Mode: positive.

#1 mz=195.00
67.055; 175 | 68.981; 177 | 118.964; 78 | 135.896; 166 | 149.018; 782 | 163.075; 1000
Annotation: Reads as inorganic or metal-containing ion. A better scan would help confirm this. Observed at 0.9 min.

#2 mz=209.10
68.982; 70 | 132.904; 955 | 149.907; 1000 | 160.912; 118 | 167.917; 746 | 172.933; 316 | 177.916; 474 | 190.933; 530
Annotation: Reads as inorganic or metal-containing ion. Observed at 0.9 min.

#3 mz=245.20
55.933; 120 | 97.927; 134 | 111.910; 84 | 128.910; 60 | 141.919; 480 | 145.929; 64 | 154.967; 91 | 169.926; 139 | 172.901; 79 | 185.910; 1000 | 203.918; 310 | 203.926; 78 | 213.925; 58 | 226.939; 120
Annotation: Reads as inorganic or metal-containing ion. Observed at 0.9 min.

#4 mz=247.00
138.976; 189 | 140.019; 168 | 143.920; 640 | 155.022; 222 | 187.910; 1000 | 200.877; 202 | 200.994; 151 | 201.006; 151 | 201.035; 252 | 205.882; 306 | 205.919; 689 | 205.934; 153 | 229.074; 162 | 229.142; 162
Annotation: Reads as inorganic or metal-containing ion. A better scan would help confirm this. The spectrum may be mixed. Observed at 0.9 min.

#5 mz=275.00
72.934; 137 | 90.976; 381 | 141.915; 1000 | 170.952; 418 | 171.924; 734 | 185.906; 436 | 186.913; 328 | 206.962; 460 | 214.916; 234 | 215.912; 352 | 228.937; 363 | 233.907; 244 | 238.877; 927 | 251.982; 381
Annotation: Reads as inorganic or metal-containing ion. A better scan would help confirm this. Observed at 0.9 min.

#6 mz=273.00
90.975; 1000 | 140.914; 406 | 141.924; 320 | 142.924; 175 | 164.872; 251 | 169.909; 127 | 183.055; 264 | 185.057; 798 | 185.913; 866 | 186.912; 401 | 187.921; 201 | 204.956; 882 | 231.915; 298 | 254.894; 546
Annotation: Reads as inorganic or metal-containing ion. A better scan would help confirm this. Observed at 0.9 min.

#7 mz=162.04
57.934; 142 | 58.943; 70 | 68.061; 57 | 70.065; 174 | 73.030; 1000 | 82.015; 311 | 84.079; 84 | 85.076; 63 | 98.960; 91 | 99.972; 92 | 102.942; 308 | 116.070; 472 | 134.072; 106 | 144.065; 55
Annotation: No formula scored well. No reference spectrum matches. Observed at 0.9 min.

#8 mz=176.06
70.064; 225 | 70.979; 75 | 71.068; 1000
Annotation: Reads as inorganic or metal-containing ion. A better scan would help confirm this. Observed at 0.9 min.

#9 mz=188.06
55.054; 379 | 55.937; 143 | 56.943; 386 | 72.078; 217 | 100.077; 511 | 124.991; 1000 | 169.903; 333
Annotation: Reads as inorganic or metal-containing ion. A better scan would help confirm this. Observed at 0.9 min.

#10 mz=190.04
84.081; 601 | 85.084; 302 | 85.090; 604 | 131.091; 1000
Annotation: Reads as inorganic or metal-containing ion. A better scan would help confirm this. Observed at 0.9 min.

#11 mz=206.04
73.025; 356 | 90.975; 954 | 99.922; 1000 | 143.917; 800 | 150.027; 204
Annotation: Reads as inorganic or metal-containing ion. A better scan would help confirm this. Observed at 0.9 min.

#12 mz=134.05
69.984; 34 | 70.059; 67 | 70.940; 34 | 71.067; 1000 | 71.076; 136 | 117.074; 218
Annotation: Reads as inorganic or metal-containing ion. A better scan would help confirm this. Observed at 0.9 min.

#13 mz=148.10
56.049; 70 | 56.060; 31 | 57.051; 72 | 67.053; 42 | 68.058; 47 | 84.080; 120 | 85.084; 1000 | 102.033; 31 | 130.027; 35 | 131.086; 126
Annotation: Reads as inorganic or metal-containing ion. A better scan would help confirm this. Observed at 0.9 min.

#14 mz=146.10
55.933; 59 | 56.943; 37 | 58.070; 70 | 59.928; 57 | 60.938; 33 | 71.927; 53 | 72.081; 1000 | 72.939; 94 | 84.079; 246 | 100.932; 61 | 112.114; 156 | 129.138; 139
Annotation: Reads as inorganic or metal-containing ion. A better scan would help confirm this. Observed at 0.9 min.

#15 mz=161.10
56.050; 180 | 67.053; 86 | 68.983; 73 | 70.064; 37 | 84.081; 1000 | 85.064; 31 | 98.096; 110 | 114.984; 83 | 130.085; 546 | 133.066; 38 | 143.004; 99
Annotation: Reads as inorganic or metal-containing ion. A better scan would help confirm this. Observed at 0.9 min.

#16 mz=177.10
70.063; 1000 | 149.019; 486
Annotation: Reads as inorganic or metal-containing ion. A better scan would help confirm this. Observed at 0.9 min.

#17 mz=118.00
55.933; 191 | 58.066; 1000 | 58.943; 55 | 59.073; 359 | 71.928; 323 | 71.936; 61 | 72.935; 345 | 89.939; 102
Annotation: Reads as inorganic or metal-containing ion. Observed at 0.9 min.

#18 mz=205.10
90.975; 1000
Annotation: Reads as inorganic or metal-containing ion. A better scan would help confirm this. Observed at 0.9 min.

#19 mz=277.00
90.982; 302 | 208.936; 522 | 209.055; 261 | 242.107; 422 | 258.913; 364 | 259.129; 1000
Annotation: Reads as inorganic or metal-containing ion. A better scan would help confirm this. Observed at 0.9 min.

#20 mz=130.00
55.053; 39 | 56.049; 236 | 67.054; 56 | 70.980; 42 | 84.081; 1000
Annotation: Reads as inorganic or metal-containing ion. A better scan would help confirm this. The spectrum may be mixed. Observed at 0.9 min.

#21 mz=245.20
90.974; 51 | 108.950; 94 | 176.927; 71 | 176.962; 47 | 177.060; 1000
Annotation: Reads as inorganic or metal-containing ion. A better scan would help confirm this. Observed at 0.9 min.

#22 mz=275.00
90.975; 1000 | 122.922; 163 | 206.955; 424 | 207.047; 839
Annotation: Reads as inorganic or metal-containing ion. Observed at 0.9 min.

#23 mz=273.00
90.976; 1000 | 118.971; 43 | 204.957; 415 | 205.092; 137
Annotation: Reads as inorganic or metal-containing ion. Observed at 0.9 min.

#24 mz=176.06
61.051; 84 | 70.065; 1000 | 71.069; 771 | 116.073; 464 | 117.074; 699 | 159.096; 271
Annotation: Reads as inorganic or metal-containing ion. A better scan would help confirm this. Observed at 1.0 min.

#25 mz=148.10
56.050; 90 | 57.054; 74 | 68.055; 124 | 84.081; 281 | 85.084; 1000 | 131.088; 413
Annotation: Reads as inorganic or metal-containing ion. A better scan would help confirm this. Observed at 1.0 min.

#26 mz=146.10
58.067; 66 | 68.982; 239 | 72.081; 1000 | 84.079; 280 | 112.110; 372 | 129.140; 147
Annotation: Reads as inorganic or metal-containing ion. A better scan would help confirm this. Observed at 1.0 min.

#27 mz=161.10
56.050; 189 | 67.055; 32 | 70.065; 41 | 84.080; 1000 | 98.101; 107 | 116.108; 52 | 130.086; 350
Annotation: Reads as inorganic or metal-containing ion. A better scan would help confirm this. Observed at 1.0 min.

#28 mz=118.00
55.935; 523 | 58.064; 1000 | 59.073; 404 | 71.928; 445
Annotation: Reads as inorganic or metal-containing ion. A better scan would help confirm this. Observed at 1.0 min.

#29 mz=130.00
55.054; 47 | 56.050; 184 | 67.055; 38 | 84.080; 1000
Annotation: Reads as inorganic or metal-containing ion. A better scan would help confirm this. Observed at 1.0 min.

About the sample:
Organism: Mus musculus
MS platform: ABI Sciex 5600 TripleTOF
Treatment: none (chow diet)
Genotype: Ahr knockout (Ahr-/-)
Material: serum
Sample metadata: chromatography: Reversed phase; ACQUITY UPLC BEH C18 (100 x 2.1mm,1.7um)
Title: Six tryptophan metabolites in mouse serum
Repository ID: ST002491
